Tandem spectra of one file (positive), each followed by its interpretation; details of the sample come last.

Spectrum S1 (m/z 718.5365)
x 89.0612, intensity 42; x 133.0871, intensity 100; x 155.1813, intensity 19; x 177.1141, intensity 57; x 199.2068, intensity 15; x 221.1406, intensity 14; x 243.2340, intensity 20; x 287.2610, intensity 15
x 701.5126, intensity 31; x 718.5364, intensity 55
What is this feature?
Losses from the precursor: NH3 to 701.5126. Fragments with one fitting formula: 133.0871 C6H13O3+. Commonly read as 133.0871 (polyethylene glycol unit), though other structures fit. Formula: undetermined. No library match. tR 447 s.

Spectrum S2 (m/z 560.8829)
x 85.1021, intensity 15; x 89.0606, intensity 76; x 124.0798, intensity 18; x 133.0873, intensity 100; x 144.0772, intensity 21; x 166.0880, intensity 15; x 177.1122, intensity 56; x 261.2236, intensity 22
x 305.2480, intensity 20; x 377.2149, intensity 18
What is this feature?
Fragments with one fitting formula: 144.0772 C5H10N3O2+, 133.0873 C6H13O3+, 89.0606 C4H9O2+, 85.1021 C6H13+. Commonly read as 133.0873 (polyethylene glycol unit), 89.0606 (polyethylene glycol unit), though other structures fit. Formula: undetermined. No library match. tR 481 s.

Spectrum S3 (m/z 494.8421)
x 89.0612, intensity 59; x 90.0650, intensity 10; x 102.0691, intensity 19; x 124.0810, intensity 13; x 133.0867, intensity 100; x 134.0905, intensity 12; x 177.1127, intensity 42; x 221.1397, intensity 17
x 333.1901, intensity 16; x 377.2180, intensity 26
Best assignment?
Fragments with one fitting formula: 133.0867 C6H13O3+. Commonly read as 133.0867 (polyethylene glycol unit), though other structures fit. Formula: undetermined. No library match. tR 483 s.

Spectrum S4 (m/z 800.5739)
x 89.0605, intensity 5, annotation C4H9O2+; x 133.0858, intensity 8, annotation C6H13O3+; x 177.1107, intensity 4; x 184.0732, intensity 5; x 281.2478, intensity 100, annotation C18H33O2+; x 282.2510, intensity 19; x 307.2675, intensity 2; x 325.2735, intensity 3
x 783.5441, intensity 3; x 800.5709, intensity 7, annotation C40H82NO14+ (precursor)
Best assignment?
C40H82NO14+; most likely C40H78O14 as [M+NH4]+. No structure assigned. tR 498 s.
Candidates for C40H78O14 [M+NH4]+, with the chance of each: CCCCCCC=CCCCCCCCC(=O)OCCOCCOCCOCCOCCOCCOCCOCCOCCOCCOCCOCCO (in silico) 0.13; CCCCCCC(O)CC=CCCCCCCCC(=O)OCCOCCOCCOCCOCCOCCOCCOCCOCCOCCOCCO (in silico) 0.04; not listed 0.83

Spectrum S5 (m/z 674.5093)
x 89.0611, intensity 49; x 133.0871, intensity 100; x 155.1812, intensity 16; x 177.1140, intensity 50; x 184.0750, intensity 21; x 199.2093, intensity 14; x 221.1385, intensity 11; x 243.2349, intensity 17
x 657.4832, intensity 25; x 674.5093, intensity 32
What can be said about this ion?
Losses from the precursor: NH3 to 657.4832. Fragments with one fitting formula: 133.0871 C6H13O3+. Commonly read as 133.0871 (polyethylene glycol unit), though other structures fit. Formula: undetermined. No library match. tR 447 s.

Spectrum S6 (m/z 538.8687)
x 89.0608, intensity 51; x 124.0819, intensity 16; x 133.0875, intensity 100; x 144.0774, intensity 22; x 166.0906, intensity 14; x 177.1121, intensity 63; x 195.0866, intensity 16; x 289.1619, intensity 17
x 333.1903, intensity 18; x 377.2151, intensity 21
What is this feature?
Fragments with one fitting formula: 89.0608 C4H9O2+. Commonly read as 89.0608 (polyethylene glycol unit), though other structures fit. Formula: undetermined. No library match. tR 482 s.

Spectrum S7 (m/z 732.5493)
x 89.0611, intensity 59; x 133.0865, intensity 100, annotation C6H13O3+; x 169.1965, intensity 15, annotation C12H25+; x 177.1138, intensity 68, annotation C8H17O4+; x 184.0746, intensity 17, annotation C9H12O4+•; x 213.2230, intensity 11, annotation C14H29O+; x 257.2491, intensity 12, annotation C16H33O2+; x 715.5215, intensity 22, annotation C36H75O13+ (NH3 lost)
x 716.5277, intensity 11; x 732.5511, intensity 52, annotation C36H78NO13+ (precursor)
Which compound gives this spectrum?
[M+NH4]+ of C36H74O13; a weak lead is CCCCCCCCCCCCOCCOCCOCCOCCOCCOCCOCCOCCOCCOCCOCCOCCO or something close to it. Likely class: Organooxygen compounds. tR 468 s.
Candidates for C36H74O13 [M+NH4]+, with the chance of each: CCCCCCCCCCCCOCCOCCOCCOCCOCCOCCOCCOCCOCCOCCOCCOCCO 0.42; not listed 0.58

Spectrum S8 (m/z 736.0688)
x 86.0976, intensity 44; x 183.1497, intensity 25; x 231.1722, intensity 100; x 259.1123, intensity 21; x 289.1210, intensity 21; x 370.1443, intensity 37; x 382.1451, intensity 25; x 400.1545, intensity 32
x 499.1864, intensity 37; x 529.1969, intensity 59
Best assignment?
Fragments with one fitting formula: 86.0976 C5H12N+. Commonly read as 86.0976 (leucine or isoleucine immonium), though other structures fit. Formula: undetermined. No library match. tR 290 s.

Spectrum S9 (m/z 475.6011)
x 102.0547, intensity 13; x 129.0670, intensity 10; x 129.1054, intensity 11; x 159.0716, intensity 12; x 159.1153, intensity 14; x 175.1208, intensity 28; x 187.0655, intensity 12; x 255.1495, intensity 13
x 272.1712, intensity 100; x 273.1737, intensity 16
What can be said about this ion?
Fragments with one fitting formula: 102.0547 C4H8NO2+. Formula: undetermined. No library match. tR 206 s.

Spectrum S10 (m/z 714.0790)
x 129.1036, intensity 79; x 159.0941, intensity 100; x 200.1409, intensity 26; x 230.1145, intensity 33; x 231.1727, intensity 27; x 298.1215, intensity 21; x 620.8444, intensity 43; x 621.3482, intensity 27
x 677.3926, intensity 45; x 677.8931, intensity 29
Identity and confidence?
Fragments with one fitting formula: 129.1036 C6H13N2O+. Formula: undetermined. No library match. tR 272 s.

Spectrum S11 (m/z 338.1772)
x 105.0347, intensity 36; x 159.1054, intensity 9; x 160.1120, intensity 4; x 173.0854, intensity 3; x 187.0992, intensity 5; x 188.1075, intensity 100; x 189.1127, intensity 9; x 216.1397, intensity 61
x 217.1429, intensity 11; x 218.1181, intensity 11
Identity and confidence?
Formula candidates: C21H24NO3+, score 0.33. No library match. tR 466 s.

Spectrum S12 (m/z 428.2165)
x 110.0712, intensity 10, annotation C5H8N3+; x 150.0777, intensity 100, annotation C5H12NO4+; x 151.0793, intensity 10; x 166.0620, intensity 9, annotation C7H8N3O2+; x 235.1183, intensity 5; x 269.1054, intensity 9; x 295.1171, intensity 11, annotation C13H17N3O5+•; x 363.1739, intensity 5
x 380.1628, intensity 5; x 397.1702, intensity 6
What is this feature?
Tentative composition C21H31N3NaO5+. Another ion of the same compound would help confirm this. tR 190 s.

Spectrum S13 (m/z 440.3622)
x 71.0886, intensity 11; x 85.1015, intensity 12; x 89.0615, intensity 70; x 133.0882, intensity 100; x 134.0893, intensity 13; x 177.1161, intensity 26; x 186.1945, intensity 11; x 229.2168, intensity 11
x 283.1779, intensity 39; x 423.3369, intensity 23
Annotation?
Losses from the precursor: NH3 to 423.3369. Fragments with one fitting formula: 85.1015 C6H13+. Formula: undetermined. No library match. tR 426 s.

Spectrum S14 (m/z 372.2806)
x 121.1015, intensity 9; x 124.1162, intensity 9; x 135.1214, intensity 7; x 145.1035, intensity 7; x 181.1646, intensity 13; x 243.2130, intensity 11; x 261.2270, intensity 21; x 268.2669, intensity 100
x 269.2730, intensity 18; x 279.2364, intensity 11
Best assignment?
Fragments with one fitting formula: 121.1015 C9H13+. Formula: undetermined. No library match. tR 381 s.

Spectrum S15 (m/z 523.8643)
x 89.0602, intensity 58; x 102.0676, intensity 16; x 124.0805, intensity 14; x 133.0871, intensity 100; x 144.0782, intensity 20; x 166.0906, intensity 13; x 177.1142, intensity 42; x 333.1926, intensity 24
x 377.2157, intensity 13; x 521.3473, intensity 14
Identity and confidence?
Fragments with one fitting formula: 133.0871 C6H13O3+, 89.0602 C4H9O2+. Commonly read as 133.0871 (polyethylene glycol unit), 89.0602 (polyethylene glycol unit), though other structures fit. Formula: undetermined. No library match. tR 502 s.

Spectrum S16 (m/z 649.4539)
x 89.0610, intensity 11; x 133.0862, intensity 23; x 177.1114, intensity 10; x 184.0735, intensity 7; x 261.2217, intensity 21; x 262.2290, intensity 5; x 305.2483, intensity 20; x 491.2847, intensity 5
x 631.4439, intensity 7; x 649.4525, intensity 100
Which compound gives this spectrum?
Losses from the precursor: H2O to 631.4439. Formula: undetermined. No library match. tR 470 s.

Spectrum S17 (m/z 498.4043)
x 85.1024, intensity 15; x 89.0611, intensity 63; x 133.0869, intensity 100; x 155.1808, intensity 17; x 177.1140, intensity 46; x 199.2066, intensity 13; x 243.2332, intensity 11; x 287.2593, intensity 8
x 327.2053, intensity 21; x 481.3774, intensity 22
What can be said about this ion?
Losses from the precursor: NH3 to 481.3774. Fragments with one fitting formula: 155.1808 C11H23+, 133.0869 C6H13O3+. Commonly read as 133.0869 (polyethylene glycol unit), though other structures fit. Formula: undetermined. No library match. tR 449 s.

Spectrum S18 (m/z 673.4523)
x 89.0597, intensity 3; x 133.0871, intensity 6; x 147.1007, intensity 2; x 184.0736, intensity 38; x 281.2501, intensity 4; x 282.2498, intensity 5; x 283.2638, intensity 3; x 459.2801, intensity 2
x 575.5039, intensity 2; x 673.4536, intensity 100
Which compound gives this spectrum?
Fragments with one fitting formula: 133.0871 C6H13O3+, 89.0597 C4H9O2+. Formula: undetermined. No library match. tR 503 s.

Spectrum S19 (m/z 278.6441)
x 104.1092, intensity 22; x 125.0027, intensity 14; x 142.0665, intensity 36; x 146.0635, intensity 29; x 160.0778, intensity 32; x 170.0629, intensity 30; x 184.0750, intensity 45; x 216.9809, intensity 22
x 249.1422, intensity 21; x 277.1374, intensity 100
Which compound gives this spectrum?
Formula: undetermined. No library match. tR 392 s.

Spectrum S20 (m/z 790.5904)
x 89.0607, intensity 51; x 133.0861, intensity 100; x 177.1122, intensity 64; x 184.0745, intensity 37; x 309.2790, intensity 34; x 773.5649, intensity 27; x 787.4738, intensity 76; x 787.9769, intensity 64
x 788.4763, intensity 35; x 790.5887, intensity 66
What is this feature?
Losses from the precursor: NH3 to 773.5649. Fragments with one fitting formula: 89.0607 C4H9O2+. Commonly read as 89.0607 (polyethylene glycol unit), though other structures fit. Formula: undetermined. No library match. tR 488 s.

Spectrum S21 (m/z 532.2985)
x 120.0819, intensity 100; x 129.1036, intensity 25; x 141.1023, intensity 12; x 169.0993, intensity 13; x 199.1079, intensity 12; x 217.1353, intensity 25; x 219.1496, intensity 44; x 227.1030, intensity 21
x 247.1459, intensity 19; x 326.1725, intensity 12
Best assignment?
Fragments with one fitting formula: 129.1036 C6H13N2O+, 120.0819 C8H10N+. Commonly read as 120.0819 (phenylalanine immonium), though other structures fit. Formula: undetermined. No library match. tR 264 s.

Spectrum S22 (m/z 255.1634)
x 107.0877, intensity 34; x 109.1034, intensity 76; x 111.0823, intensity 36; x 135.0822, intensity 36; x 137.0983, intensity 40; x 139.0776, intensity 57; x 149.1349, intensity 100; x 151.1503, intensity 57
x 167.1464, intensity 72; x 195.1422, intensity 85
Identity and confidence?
Losses from the precursor: C2H4O2 to 195.1422. Formula: undetermined. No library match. tR 332 s.

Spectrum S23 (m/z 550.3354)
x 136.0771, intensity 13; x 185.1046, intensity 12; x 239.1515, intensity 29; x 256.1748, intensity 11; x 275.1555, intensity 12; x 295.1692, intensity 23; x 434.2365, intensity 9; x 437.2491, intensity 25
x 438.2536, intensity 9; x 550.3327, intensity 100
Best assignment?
Fragments with one fitting formula: 136.0771 C8H10NO+. Commonly read as 136.0771 (tyrosine immonium), though other structures fit. Formula: undetermined. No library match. tR 193 s.

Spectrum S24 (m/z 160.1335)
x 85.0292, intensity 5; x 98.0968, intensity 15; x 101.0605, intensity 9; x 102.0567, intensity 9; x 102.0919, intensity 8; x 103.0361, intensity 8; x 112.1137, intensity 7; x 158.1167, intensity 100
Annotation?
Tentative composition C8H18NO2+. A better scan would help confirm this. tR 23 s.

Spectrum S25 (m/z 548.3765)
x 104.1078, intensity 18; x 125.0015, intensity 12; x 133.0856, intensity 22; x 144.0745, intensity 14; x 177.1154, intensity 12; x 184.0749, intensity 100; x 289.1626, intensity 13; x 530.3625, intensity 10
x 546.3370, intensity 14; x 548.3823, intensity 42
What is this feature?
Fragments with one fitting formula: 104.1078 C5H14NO+. Commonly read as 104.1078 (choline), though other structures fit. Formula: undetermined. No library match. tR 443 s.

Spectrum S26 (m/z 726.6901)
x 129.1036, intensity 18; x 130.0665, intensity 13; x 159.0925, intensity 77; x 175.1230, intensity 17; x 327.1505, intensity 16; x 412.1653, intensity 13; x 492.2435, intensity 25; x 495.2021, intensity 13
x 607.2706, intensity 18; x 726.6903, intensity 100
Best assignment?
Fragments with one fitting formula: 159.0925 C10H11N2+, 130.0665 C9H8N+, 129.1036 C6H13N2O+. Commonly read as 159.0925 (tryptophan immonium), 130.0665 (indole methylene), though other structures fit. Formula: undetermined. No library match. tR 276 s.

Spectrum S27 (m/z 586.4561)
x 89.0615, intensity 53; x 133.0872, intensity 100, annotation C6H13O3+; x 155.1806, intensity 17, annotation C11H23+; x 177.1136, intensity 52, annotation C8H17O4+; x 199.2085, intensity 18; x 243.2337, intensity 17, annotation C15H31O2+; x 287.2612, intensity 13, annotation C20H33N+•; x 569.4312, intensity 32, annotation C29H61O10+ (NH3 lost)
x 570.4337, intensity 13; x 586.4588, intensity 18, annotation C29H64NO10+ (precursor)
What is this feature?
[M+NH4]+ of C29H60O10; a weak lead is CCCCCCCCCCCOCCOCCOCCOCCOCCOCCOCCOCCOCCO or something close to it. tR 448 s.
Candidates for C29H60O10 [M+NH4]+, with the chance of each: CCCCCCCCCCCOCCOCCOCCOCCOCCOCCOCCOCCOCCO 0.67; not listed 0.33

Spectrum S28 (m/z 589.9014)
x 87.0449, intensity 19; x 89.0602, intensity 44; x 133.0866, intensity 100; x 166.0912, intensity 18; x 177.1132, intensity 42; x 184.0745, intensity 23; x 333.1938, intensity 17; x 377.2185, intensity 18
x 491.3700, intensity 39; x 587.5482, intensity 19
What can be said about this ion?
Fragments with one fitting formula: 133.0866 C6H13O3+, 89.0602 C4H9O2+, 87.0449 C4H7O2+. Commonly read as 133.0866 (polyethylene glycol unit), 89.0602 (polyethylene glycol unit), though other structures fit. Formula: undetermined. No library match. tR 500 s.

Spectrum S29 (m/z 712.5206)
x 89.0607, intensity 2; x 133.0860, intensity 7, annotation C6H13O3+; x 177.1126, intensity 2; x 281.2477, intensity 100, annotation C18H33O2+; x 282.2508, intensity 20; x 283.2545, intensity 3; x 325.2728, intensity 2; x 367.2462, intensity 6
x 695.4960, intensity 2; x 712.5177, intensity 4, annotation C36H74NO12+ (precursor)
Identity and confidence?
C36H74NO12+; most likely C36H70O12 as [M+NH4]+. No structure assigned. Likely class: Fatty Acyls. tR 499 s.
Candidates for C36H70O12 [M+NH4]+, with the chance of each: CCCCCCC=CCCCCCCCC(=O)OCCOCCOCCOCCOCCOCCOCCOCCOCCOCCO (in silico) 0.19; not listed 0.81

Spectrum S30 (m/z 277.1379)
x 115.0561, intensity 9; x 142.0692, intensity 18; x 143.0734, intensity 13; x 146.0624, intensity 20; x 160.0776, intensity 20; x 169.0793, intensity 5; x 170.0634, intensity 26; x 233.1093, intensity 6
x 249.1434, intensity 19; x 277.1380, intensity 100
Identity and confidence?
Losses from the precursor: CO to 249.1434. Formula: undetermined. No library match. tR 393 s.

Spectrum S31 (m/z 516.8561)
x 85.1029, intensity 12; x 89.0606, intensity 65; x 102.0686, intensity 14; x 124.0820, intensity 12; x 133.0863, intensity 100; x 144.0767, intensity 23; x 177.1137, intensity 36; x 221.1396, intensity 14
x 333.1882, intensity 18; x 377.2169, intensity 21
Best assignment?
Fragments with one fitting formula: 144.0767 C5H10N3O2+, 89.0606 C4H9O2+. Commonly read as 89.0606 (polyethylene glycol unit), though other structures fit. Formula: undetermined. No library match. tR 482 s.

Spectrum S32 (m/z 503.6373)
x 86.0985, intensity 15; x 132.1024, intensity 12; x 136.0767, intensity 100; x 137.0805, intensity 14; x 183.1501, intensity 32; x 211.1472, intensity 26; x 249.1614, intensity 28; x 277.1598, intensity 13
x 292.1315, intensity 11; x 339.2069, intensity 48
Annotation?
Fragments with one fitting formula: 136.0767 C8H10NO+, 132.1024 C6H14NO2+. Commonly read as 136.0767 (tyrosine immonium), though other structures fit. Formula: undetermined. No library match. tR 286 s.

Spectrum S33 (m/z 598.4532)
x 89.0608, intensity 2; x 133.0865, intensity 3; x 177.1125, intensity 1; x 255.2324, intensity 100, annotation C16H31O2+; x 256.2360, intensity 20; x 257.2385, intensity 2; x 581.4225, intensity 1
What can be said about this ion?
[M+NH4]+ of C30H60O10; probably CCCCCCCCCCCCCC(=O)OCCOCCOCCOCCOCCOCCOCCOCCO or a near isomer. Likely class: Fatty Acyls. tR 492 s.
Candidates for C30H60O10 [M+NH4]+, with the chance of each: CCCCCCCCCCCCCC(=O)OCCOCCOCCOCCOCCOCCOCCOCCO 0.74; not listed 0.26

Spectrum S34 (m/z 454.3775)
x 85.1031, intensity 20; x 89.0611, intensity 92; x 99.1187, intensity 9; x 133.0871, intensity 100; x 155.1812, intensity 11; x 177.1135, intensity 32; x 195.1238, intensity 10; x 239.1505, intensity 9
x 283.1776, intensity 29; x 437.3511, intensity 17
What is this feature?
Losses from the precursor: NH3 to 437.3511. Fragments with one fitting formula: 133.0871 C6H13O3+. Commonly read as 133.0871 (polyethylene glycol unit), though other structures fit. Formula: undetermined. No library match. tR 450 s.

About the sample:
Source given for the study: food metagenome
Instrument: maXis
This injection: method: C18 reverse phase, positive ESI, maXis Impact HD; extract: ethanol-water; material: food
Project: GFOP - Food - Plate1-26;28
